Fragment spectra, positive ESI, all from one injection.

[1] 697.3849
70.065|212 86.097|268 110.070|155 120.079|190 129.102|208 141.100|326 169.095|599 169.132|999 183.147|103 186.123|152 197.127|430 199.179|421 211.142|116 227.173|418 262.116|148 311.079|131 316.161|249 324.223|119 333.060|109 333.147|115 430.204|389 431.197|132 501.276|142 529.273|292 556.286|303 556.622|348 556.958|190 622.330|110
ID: Small ions: 129.102 C6H13N2O+, 86.097 C5H12N+, 70.065 C4H8N+. Possible markers: 86.097 (leucine or isoleucine immonium), 70.065 (proline immonium). No confident formula. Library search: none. Retention 4.4 min.

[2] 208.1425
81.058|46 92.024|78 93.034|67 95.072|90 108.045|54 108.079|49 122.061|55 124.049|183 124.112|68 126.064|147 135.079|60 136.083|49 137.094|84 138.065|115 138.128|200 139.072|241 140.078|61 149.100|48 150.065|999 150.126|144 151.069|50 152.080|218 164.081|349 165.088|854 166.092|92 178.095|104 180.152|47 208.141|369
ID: Best ion formula, uncertain: C11H18N3O+. (p = 0.53). Retention 4.4 min.
Fragment ions: 92.024: C4H2N3+ | 93.034: C6H5O+ | 108.045: C6H6NO+ | 108.079: C7H10N+ | 124.049: C5H6N3O+ (C6H12 lost) | 124.112: C8H14N+ (C3H4N2O lost) | 138.065: C6H8N3O+ (C5H10 lost) | 138.128: C9H16N+ (C2H2N2O lost) | 150.065: C7H8N3O+ (C4H10 lost) | 150.126: C10H16N+ (CH2N2O lost) | 164.081: C8H10N3O+ (C3H8 lost)

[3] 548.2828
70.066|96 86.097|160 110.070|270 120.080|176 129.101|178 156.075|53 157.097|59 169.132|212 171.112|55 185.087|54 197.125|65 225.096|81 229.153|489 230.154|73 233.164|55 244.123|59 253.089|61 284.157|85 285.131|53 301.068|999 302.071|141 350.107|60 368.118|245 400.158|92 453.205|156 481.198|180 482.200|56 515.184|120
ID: Small ions: 86.097 C5H12N+, 70.066 C4H8N+. Possible markers: 86.097 (leucine or isoleucine immonium). No confident formula. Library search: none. Retention 4.4 min.

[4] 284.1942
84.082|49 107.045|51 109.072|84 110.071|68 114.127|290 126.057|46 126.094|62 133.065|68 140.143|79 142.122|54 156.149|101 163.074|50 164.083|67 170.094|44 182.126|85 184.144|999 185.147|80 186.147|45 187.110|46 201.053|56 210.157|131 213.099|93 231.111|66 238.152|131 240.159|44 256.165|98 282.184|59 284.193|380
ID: Neutral losses: C2H6O to 238.152. Small ions: 140.143 C9H18N+, 114.127 C7H16N+. Formula candidates: C14H26N3O3+, score 0.10. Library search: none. Retention 4.5 min.

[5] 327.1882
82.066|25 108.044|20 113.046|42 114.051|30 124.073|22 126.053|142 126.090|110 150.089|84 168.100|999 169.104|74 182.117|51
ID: Best ion formula, uncertain: C16H27N2O5+. (p = 0.72). Retention 4.5 min.
Fragment ions: 126.053: C6H8NO2+ | 126.090: C7H12NO+ | 150.089: C9H12NO+ | 168.100: C9H14NO2+ | 182.117: C10H16NO2+

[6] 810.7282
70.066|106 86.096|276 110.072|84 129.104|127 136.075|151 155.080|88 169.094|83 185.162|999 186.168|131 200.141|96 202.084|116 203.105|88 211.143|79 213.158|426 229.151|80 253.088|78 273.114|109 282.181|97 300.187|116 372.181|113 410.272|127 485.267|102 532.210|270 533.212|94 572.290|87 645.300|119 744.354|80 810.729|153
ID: Small ions: 86.096 C5H12N+, 70.066 C4H8N+. Possible markers: 86.096 (leucine or isoleucine immonium). No confident formula. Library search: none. Retention 4.5 min.

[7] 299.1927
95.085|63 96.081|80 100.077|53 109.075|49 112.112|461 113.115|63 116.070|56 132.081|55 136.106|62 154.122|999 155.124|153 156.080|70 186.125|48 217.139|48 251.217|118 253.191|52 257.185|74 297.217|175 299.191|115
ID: Small ions: 116.070 C5H10NO2+, 112.112 C7H14N+, 96.081 C6H10N+, 95.085 C7H11+. Formula candidates: C15H27N2O4+, score 0.38. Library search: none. Retention 4.6 min.

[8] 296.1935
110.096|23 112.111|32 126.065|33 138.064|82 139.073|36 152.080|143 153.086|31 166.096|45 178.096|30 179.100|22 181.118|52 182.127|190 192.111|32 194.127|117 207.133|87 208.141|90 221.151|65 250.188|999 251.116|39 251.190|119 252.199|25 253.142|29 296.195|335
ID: Ion C15H26N3O3+, likely [M+H]+ of C15H25N3O3; structure open. Retention 4.6 min.

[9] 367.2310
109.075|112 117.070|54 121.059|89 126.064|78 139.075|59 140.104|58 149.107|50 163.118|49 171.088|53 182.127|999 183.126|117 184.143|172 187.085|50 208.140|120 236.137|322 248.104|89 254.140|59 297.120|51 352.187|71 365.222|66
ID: Small ions: 117.070 C9H9+. Formula candidates: C18H31N4O4+, score 0.14. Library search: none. Retention 4.7 min.

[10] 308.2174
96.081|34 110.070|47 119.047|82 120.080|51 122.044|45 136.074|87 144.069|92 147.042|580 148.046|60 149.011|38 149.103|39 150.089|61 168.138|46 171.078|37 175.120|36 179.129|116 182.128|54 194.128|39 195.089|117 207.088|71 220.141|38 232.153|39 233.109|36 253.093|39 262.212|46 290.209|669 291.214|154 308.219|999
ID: Best ion formula, uncertain: C18H30NO3+. This scan alone may not settle the call. Retention 4.7 min.

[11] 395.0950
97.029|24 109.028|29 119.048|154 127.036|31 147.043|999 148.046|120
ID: Best ion formula, uncertain: C18H19O10+. (p = 0.85). Retention 4.8 min.
Fragment ions: 119.048: C8H7O+ | 147.043: C9H7O2+

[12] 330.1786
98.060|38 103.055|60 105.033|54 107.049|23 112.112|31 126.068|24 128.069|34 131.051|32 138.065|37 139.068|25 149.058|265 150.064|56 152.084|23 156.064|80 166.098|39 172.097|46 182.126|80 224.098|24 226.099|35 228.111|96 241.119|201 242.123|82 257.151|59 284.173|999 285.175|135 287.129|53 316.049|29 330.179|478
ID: Best ion formula, uncertain: C18H24N3O3+. (p = 0.66). Retention 4.8 min.
Fragment ions: 103.055: C8H7+ | 105.033: C7H5O+ | 156.064: C7H10NO3+ | 172.097: C8H14NO3+ | 228.111: C13H14N3O+ | 257.151: C17H21O2+ (CH3N3O lost) | 284.173: C17H22N3O+ (CH2O2 lost) | 330.179: C18H24N3O3+ precursor

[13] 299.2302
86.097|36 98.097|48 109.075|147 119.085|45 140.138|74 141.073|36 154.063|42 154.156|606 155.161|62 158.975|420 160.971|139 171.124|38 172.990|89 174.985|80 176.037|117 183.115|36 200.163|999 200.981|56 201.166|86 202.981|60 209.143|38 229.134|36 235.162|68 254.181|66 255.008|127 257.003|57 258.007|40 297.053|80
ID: Best ion formula, uncertain: C16H31N2O3+. Much of the strong signal is not assigned to this ion. Retention 4.9 min.

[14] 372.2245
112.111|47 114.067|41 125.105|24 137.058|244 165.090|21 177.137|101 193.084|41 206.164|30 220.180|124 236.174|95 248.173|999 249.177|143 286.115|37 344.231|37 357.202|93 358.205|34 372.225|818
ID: Ion C21H30N3O3+, likely [M+H]+ of C21H29N3O3; structure open. This scan alone may not settle the call. (p = 0.78). Retention 5.0 min.
Fragment ions: 112.111: C7H14N+ | 137.058: C8H9O2+ | 177.137: C11H17N2+ | 220.180: C13H22N3+ | 236.174: C13H22N3O+ | 248.173: C14H22N3O+ | 372.225: C21H30N3O3+ precursor

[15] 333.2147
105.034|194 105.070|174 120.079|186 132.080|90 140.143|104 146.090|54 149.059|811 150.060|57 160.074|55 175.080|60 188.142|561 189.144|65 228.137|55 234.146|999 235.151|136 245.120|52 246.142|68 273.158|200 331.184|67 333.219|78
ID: Formula candidates: C19H29N2O3+, score 0.73. Top candidate: [M+H]+ of C19H28N2O3. Assuming C19H29N2O3+: fragment formulas: 273.158 C16H21N2O2+, 234.146 C14H20NO2+, 228.137 C15H18NO+, 188.142 C13H18N+, 160.074 C10H10NO+, 149.059 C9H9O2+, 140.143 C9H18N+, 132.080 C9H10N+, 120.079 C8H10N+, 105.070 C8H9+. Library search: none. Retention 5.0 min.

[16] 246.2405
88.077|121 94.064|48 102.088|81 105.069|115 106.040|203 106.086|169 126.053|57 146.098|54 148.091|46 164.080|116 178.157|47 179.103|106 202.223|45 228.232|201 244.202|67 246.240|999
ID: Ion formula C14H32NO2+; adduct and structure open. This scan alone may not settle the call. Retention 5.1 min.

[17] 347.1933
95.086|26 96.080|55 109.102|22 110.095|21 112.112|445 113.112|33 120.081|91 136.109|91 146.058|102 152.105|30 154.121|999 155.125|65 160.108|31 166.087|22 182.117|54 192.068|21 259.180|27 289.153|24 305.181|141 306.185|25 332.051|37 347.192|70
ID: Ion C19H27N2O4+, likely [M+H]+ of C19H26N2O4; structure open. (p = 0.86). Retention 5.1 min.
Fragment ions: 96.080: C6H10N+ | 112.112: C7H14N+ | 120.081: C8H10N+ | 154.121: C9H16NO+ | 182.117: C10H16NO2+ | 347.192: C19H27N2O4+ precursor

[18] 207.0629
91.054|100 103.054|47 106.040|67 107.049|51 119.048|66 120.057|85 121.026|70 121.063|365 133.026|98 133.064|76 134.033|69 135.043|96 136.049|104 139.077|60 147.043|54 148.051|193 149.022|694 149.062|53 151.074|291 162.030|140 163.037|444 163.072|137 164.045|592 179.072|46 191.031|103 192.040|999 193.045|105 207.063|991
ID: Likely Citropten, COc1cc(OC)c2ccc(=O)oc2c1 (C11H10O4, [M+H]+). Likely class: Coumarins and derivatives. (p = 0.82). Retention 5.1 min.
Fragment ions: 91.054: C7H7+ | 103.054: C8H7+ | 107.049: C7H7O+ | 119.048: C8H7O+ (C3H4O3 lost) | 133.064: C9H9O+ (C2H2O3 lost) | 135.043: C8H7O2+ (C3H4O2 lost) | 147.043: C9H7O2+ (C2H4O2 lost) | 149.022: C8H5O3+ (C3H6O lost) | 151.074: C9H11O2+ (C2O2 lost) | 163.037: C9H7O3+ (C2H4O lost) | 207.063: C11H11O4+ precursor
Chance of each structure for C11H10O4 [M+H]+: Citropten, COc1cc(OC)c2ccc(=O)oc2c1, p=82% | none of these, p=18%

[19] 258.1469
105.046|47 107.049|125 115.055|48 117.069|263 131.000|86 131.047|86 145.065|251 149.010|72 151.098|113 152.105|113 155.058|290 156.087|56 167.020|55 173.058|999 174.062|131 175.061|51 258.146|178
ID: Tentatively Coumaperine, O=C(C=CC=Cc1ccc(O)cc1)N1CCCCC1 (C16H19NO2, [M+H]+). (p = 0.51). Retention 5.2 min.
Fragment ions: 107.049: C7H7O+ | 115.055: C9H7+ | 117.069: C9H9+ | 145.065: C10H9O+ | 173.058: C11H9O2+ (C5H11N lost) | 258.146: C16H20NO2+ precursor
Chance of each structure for C16H19NO2 [M+H]+: Coumaperine, O=C(C=CC=Cc1ccc(O)cc1)N1CCCCC1, p=51% | 5-(3-hydroxyphenyl)-1-piperidin-1-ylpenta-2,4-dien-1-one, O=C(C=CC=Cc1cccc(O)c1)N1CCCCC1, p=5% | none of these, p=44%

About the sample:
Source given for the study: food metagenome
Mass spectrometer: maXis
Material: spiced, cooked chicken in chicken biryani
Extract: ethanol
Method: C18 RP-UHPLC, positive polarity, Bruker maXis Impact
Data set: GFOP - Food - Plate5 meat
